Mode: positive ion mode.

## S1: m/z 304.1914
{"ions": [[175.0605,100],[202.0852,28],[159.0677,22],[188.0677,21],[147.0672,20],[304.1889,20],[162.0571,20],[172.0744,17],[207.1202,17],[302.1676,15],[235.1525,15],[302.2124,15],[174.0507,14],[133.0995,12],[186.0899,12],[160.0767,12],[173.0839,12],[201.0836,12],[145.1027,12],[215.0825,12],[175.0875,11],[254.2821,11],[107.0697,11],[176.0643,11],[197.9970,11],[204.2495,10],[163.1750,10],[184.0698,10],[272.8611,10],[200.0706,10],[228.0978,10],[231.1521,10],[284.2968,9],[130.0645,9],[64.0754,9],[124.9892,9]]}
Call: The ion is C18H26NO3+. Some main peaks are unassigned, so the spectrum may be mixed. Observed at 406 s.

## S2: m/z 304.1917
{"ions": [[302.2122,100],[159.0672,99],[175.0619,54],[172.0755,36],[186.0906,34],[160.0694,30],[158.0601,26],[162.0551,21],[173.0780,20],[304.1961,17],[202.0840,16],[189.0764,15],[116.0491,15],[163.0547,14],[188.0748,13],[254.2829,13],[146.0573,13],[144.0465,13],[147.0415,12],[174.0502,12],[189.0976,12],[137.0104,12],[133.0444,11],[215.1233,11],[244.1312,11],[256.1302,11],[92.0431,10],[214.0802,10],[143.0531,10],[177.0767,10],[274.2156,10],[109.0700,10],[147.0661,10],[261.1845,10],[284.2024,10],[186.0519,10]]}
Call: The ion is C18H26NO3+. Observed at 403 s.

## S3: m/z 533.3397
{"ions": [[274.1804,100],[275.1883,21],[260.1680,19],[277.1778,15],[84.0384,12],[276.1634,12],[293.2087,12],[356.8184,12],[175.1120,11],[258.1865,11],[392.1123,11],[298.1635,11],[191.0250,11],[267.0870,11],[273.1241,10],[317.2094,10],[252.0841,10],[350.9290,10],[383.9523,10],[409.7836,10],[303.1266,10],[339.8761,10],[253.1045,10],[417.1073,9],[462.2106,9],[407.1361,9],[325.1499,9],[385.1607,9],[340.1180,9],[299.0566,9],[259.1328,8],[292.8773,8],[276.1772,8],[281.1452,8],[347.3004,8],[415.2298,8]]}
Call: Candidate ion formulas, none certain: C30H49N2O4S+ 0.08. Observed at 356 s.

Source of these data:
Organism: Pseudomonas aeruginosa
Acquired on: maXis
Study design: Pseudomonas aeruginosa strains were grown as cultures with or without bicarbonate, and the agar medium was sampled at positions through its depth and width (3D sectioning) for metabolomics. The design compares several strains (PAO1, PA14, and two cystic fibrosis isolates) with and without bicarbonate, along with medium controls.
Strain: PAO1
Treatment: bicarbonate
Study: Bicarbonate and Pseudomonas 3D
Tags: 3D Microbial culture
